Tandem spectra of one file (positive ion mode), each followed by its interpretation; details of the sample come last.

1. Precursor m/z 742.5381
- 72.0812[0.08] [C4H10N+]
- 106.8588[0.02]
- 170.0577[0.30] [C4H13NO4P+]
- 235.9262[0.02]
- 313.2749[0.03]
- 349.9204[0.02]
- 546.7914[0.05]
- 573.4875[1.00] [C37H65O4+]
- 618.8561[0.02]
- 710.7075[0.02]
- 712.4115[0.08]
- 712.4767[0.04]
- 713.2874[0.02]
Result: C41H77NO8P+; most likely C41H76NO8P as [M+H]+. No structure assigned. RT = 12.7 min.
Structure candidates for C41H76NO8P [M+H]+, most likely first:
  9% CCCCCC=CCC=CCC=CCCCCC(=O)OCC(COP(=O)(O)OCCN(C)C)OC(=O)CCCCCCCCCCCCCCC
  6% CCCCCC=CCC=CCCCCCCCC(=O)OC(COC(=O)CCCCCCCC=CCCCCCC)COP(=O)(O)OCCN(C)C
  3% CCCCC=CCCCCCCCC(=O)OC(COC(=O)CCCCCCCCCC=CCC=CCCCCC)COP(=O)(O)OCCN(C)C
  82% not listed

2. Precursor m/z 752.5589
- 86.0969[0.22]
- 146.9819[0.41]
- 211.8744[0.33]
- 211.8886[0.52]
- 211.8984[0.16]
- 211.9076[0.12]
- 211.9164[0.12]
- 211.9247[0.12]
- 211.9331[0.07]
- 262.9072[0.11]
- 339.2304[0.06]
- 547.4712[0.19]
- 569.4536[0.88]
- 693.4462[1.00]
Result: Tentative composition C43H79NO7P+. This scan alone may not settle the call. RT = 12.7 min

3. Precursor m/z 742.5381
- 72.0813[0.04]
- 170.0578[0.22] [C4H13NO4P+]
- 184.0734[0.04]
- 254.0133[0.03]
- 269.0085[0.03]
- 313.2737[0.04] [C19H37O3+]
- 359.1627[0.03]
- 519.2542[0.03]
- 528.7797[0.03]
- 546.0543[0.03]
- 546.7880[0.12]
- 573.4875[1.00] [C37H65O4+]
- 698.0378[0.03]
- 712.4408[0.06]
Result: C41H77NO8P+; most likely C41H76NO8P as [M+H]+. No structure assigned. Class: Glycerophospholipids. RT = 12.8 min.
Structure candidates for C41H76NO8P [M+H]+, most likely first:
  9% CCCCCC=CCC=CCC=CCCCCC(=O)OCC(COP(=O)(O)OCCN(C)C)OC(=O)CCCCCCCCCCCCCCC
  6% CCCCCC=CCC=CCCCCCCCC(=O)OC(COC(=O)CCCCCCCC=CCCCCCC)COP(=O)(O)OCCN(C)C
  3% CCCCC=CCCCCCCCC(=O)OC(COC(=O)CCCCCCCCCC=CCC=CCCCCC)COP(=O)(O)OCCN(C)C
  82% not listed

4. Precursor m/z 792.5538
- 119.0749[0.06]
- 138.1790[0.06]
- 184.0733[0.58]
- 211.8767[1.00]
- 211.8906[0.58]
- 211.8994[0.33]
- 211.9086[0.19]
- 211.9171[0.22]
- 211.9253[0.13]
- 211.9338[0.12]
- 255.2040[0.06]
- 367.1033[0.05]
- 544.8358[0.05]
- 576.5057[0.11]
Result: Composition C45H79NO8P+; not identified further. Much of the strong signal is not assigned to this ion. RT = 12.8 min

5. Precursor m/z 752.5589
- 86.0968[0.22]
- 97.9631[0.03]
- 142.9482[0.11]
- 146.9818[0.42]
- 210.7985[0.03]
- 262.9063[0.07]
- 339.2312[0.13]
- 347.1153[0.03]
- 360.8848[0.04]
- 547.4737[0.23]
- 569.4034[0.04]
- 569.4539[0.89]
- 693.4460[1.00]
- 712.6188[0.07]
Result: Tentative composition C43H79NO7P+. This scan alone may not settle the call. RT = 12.8 min

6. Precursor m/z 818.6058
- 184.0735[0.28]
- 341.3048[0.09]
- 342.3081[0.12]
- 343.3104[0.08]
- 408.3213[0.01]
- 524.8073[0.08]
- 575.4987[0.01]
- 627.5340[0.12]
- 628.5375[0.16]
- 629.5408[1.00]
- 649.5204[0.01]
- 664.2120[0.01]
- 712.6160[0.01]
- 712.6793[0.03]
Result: Tentative composition C48H85NO7P+. RT = 12.8 min

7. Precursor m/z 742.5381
- 72.0813[0.05] [C4H10N+]
- 170.0573[0.22] [C4H13NO4P+]
- 184.0733[0.06]
- 211.8784[0.72]
- 211.8917[0.10]
- 211.9003[0.14]
- 211.9091[0.11]
- 211.9175[0.12]
- 211.9263[0.09]
- 211.9346[0.05]
- 247.8562[0.04]
- 528.7758[0.04]
- 573.4871[1.00] [C37H65O4+]
- 621.7112[0.03]
Result: C41H77NO8P+; most likely C41H76NO8P as [M+H]+. No structure assigned. RT = 12.8 min.
Structure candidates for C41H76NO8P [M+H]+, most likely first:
  7% CCCCCC=CCC=CCCCCCCCC(=O)OCC(COP(=O)(O)OCCN(C)C)OC(=O)CCCCCCCC=CCCCCCC
  7% CCCCCC=CCC=CCCCCCCCC(=O)OC(COC(=O)CCCCCCCC=CCCCCCC)COP(=O)(O)OCCN(C)C
  86% not listed

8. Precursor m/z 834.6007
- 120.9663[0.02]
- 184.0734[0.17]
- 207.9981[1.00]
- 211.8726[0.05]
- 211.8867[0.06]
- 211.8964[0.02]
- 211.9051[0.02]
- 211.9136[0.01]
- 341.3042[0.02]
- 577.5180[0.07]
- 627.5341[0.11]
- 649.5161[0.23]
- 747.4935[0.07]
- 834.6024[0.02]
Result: Tentative composition C48H85NO8P+. Much of the strong signal is not assigned to this ion. RT = 12.8 min

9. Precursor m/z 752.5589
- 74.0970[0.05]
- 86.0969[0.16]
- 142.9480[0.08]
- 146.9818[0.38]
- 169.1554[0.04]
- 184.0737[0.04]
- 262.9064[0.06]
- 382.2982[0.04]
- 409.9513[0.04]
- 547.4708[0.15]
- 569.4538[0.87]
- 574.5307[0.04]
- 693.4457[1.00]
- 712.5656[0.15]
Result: Tentative composition C43H79NO7P+. This scan alone may not settle the call. RT = 12.8 min

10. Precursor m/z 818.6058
- 184.0734[0.10]
- 203.1796[0.02]
- 204.1829[0.02]
- 269.2266[0.02]
- 341.3049[0.11] [C21H41O3+]
- 342.3086[0.15]
- 343.3108[0.09]
- 627.5344[0.09] [C41H71O4+]
- 628.5380[0.16]
- 629.5409[1.00]
- 712.6186[0.02]
Result: C48H85NO7P+; most likely C48H86NO8P as [M+H-H2O]+. No structure assigned. RT = 12.8 min

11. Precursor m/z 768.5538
- 120.9662[0.04]
- 170.0575[0.07] [C4H13NO4P+]
- 184.0734[0.29]
- 192.0033[1.00]
- 569.9543[0.01]
- 571.4694[0.01]
- 577.5179[0.12] [C37H69O4+]
- 579.5236[0.07]
- 599.5027[0.29] [C39H67O4+]
- 697.4749[0.05]
- 712.5670[0.02]
- 712.6277[0.02]
- 714.0175[0.01]
- 745.4758[0.01]
Result: C43H79NO8P+; most likely C43H78NO8P as [M+H]+. No structure assigned. RT = 12.9 min

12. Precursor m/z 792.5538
- 139.8286[0.03]
- 184.0734[0.30]
- 231.1216[0.02]
- 287.0320[0.03]
- 296.9341[0.03]
- 353.2288[0.03]
- 403.9545[0.02]
- 423.4373[0.03]
- 549.4872[0.15] [C35H65O4+]
- 576.5067[0.09]
- 578.5236[0.13]
- 603.5347[1.00] [C39H71O4+]
- 712.1864[0.10]
- 792.5616[0.03] [precursor]
Result: Tentative composition C45H79NO8P+. Class: Glycerophospholipids. This scan alone may not settle the call. RT = 12.9 min

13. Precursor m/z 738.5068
- 60.9688[0.03]
- 72.0813[0.21] [C4H10N+]
- 155.0106[0.05] [C3H8O5P+]
- 184.0733[1.00]
- 186.0776[0.04]
- 214.8673[0.03]
- 282.7834[0.03]
- 291.0859[0.04]
- 509.9673[0.03]
- 589.9910[0.04]
- 623.5033[0.15] [C37H70NO4P+•]
- 636.9028[0.03]
- 712.1788[0.11]
- 738.4973[0.05]
Result: Tentative composition C41H73NO8P+. RT = 12.9 min

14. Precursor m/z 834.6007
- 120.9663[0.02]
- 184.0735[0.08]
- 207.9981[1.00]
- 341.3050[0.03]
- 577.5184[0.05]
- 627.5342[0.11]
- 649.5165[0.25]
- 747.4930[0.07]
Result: Tentative composition C48H85NO8P+. Much of the strong signal is not assigned to this ion. RT = 12.9 min

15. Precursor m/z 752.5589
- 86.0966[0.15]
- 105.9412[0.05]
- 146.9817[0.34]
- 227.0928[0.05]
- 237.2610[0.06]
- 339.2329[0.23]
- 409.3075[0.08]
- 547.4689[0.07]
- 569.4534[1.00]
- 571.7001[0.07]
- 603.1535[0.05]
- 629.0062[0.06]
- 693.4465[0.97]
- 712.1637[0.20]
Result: Tentative composition C43H79NO7P+. This scan alone may not settle the call. RT = 12.9 min

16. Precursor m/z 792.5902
- 62.9682[0.03]
- 121.1004[0.02]
- 126.1660[0.02]
- 126.8514[0.02]
- 184.0731[0.28]
- 203.8272[0.03]
- 549.4875[0.10] [C35H65O4+]
- 576.5048[0.04]
- 578.5225[0.12]
- 603.5341[1.00] [C39H71O4+]
- 712.6191[0.06]
- 723.4054[0.03]
- 734.9490[0.03]
Result: A weak lead: PC O-38:6, C46H82NO7P, [M+H]+. RT = 12.9 min

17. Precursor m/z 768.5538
- 86.0969[0.06] [C5H12N+]
- 120.9662[0.04]
- 146.9819[0.08]
- 184.0733[0.94]
- 192.0032[1.00]
- 571.4692[0.07]
- 577.5192[0.07] [C37H69O4+]
- 599.5015[0.13]
- 621.4852[0.13] [C34H70O7P+]
- 695.4608[0.07]
- 697.4765[0.05]
- 732.5529[0.10]
- 745.4763[0.09]
- 754.5344[0.13]
Result: C43H79NO8P+; most likely C43H78NO8P as [M+H]+. No structure assigned. RT = 12.9 min

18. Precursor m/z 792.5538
- 184.0732[0.24]
- 214.7534[0.03]
- 223.1922[0.03]
- 224.2791[0.03]
- 290.1824[0.03]
- 329.7685[0.02]
- 480.0780[0.03]
- 549.4873[0.10] [C35H65O4+]
- 578.5198[0.18]
- 603.5344[1.00] [C39H71O4+]
- 664.2516[0.03]
- 713.0726[0.02]
- 713.1329[0.04]
- 780.5474[0.04]
Result: Tentative composition C45H79NO8P+. RT = 12.9 min

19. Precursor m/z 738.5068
- 72.0813[0.27] [C4H10N+]
- 80.9925[0.04]
- 160.8583[0.05]
- 184.0733[1.00]
- 185.0767[0.11]
- 186.0772[0.09]
- 187.0811[0.05]
- 193.8562[0.05]
- 200.2080[0.05]
- 313.2731[0.07] [C19H37O3+]
- 526.0813[0.05]
- 623.5021[0.27]
- 712.7064[0.22]
- 738.5029[0.21] [precursor]
Result: Tentative composition C41H73NO8P+. RT = 12.9 min

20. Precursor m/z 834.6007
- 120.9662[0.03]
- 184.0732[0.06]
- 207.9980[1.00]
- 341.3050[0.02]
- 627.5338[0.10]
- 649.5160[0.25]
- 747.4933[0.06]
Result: Tentative composition C48H85NO8P+. Much of the strong signal is not assigned to this ion. RT = 12.9 min

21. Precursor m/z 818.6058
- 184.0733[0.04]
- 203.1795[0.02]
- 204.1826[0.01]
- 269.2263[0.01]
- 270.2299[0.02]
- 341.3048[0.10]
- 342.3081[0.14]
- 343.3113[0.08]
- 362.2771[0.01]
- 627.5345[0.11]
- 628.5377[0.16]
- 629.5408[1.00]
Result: Tentative composition C48H85NO7P+. RT = 12.9 min

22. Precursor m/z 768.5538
- 86.0969[0.06] [C5H12N+]
- 120.9664[0.04]
- 146.9817[0.10]
- 184.0733[1.00]
- 192.0032[0.93]
- 571.4685[0.09]
- 577.5196[0.08] [C37H69O4+]
- 599.5020[0.11]
- 621.4844[0.11] [C34H70O7P+]
- 695.4619[0.11]
- 697.4757[0.06]
- 732.5535[0.09]
- 745.4775[0.09]
- 754.5349[0.17]
Result: C43H79NO8P+; most likely C43H78NO8P as [M+H]+. No structure assigned. RT = 13.0 min

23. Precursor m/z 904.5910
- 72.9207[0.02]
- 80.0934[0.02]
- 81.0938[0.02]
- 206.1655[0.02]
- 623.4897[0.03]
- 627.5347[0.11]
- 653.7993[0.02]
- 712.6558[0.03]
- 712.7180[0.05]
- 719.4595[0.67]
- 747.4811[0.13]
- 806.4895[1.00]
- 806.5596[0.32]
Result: Tentative composition C47H87NO13P+. RT = 13.0 min

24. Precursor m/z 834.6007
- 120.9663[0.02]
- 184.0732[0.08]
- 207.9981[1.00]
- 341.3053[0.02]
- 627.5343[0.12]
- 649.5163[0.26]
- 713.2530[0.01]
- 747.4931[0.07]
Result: Tentative composition C48H85NO8P+. Much of the strong signal is not assigned to this ion. RT = 13.0 min

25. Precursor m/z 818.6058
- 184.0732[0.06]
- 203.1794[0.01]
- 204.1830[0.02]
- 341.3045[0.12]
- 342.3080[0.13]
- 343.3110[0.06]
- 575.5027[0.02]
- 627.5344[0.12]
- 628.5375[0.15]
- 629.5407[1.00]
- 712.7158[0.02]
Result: Tentative composition C48H85NO7P+. RT = 13.0 min

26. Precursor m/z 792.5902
- 59.9626[0.04]
- 86.0968[0.06] [C5H12N+]
- 146.9819[0.21]
- 184.0732[0.43]
- 549.4852[0.10]
- 576.5084[0.10]
- 597.4858[0.32] [C32H70O7P+]
- 603.5339[1.00] [C39H71O4+]
- 621.4843[0.27] [C34H70O7P+]
- 712.7507[0.09]
- 712.8085[0.05]
- 721.4779[0.34]
- 745.4764[0.27]
- 780.5510[0.33]
Result: A weak lead: PC 38:4, C46H84NO8P, [M+H-H2O]+. RT = 13.0 min

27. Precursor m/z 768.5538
- 86.0969[0.09] [C5H12N+]
- 146.9816[0.18]
- 184.0733[1.00]
- 192.0032[0.89]
- 571.4697[0.11]
- 577.5173[0.08]
- 599.5011[0.12]
- 621.4863[0.11] [C34H70O7P+]
- 695.4636[0.13] [C39H68O8P+ loss of C4H11N]
- 697.4744[0.07]
- 732.5545[0.11]
- 745.4769[0.10]
- 754.5355[0.21]
- 755.5398[0.09]
Result: C43H79NO8P+; most likely C43H78NO8P as [M+H]+. No structure assigned. RT = 13.0 min

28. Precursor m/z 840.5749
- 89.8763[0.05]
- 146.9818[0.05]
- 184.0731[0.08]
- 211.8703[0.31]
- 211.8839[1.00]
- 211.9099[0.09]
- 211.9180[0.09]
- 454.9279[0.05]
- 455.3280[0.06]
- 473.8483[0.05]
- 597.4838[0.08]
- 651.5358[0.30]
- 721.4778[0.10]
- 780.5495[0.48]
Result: Tentative composition C46H83NO10P+. Much of the strong signal is not assigned to this ion. RT = 13.0 min

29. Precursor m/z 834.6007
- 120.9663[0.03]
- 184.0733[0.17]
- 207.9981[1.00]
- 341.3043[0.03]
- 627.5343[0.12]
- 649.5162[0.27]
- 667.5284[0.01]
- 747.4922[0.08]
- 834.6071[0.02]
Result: Tentative composition C48H85NO8P+. Much of the strong signal is not assigned to this ion. RT = 13.0 min

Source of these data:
Organism or sample type: Saccharomyces cerevisiae
Acquired on: Q Exactive
Study design: Targeted lipidomics validation of LipidCreator transition lists in a yeast lipid matrix. Target lipids were spiked into Saccharomyces cerevisiae extract alongside decoy lipids to assess true and false identifications. No experimental group comparison is designed.
Method: LC-MS PRM, Q Exactive HF, C18 reverse phase
Material: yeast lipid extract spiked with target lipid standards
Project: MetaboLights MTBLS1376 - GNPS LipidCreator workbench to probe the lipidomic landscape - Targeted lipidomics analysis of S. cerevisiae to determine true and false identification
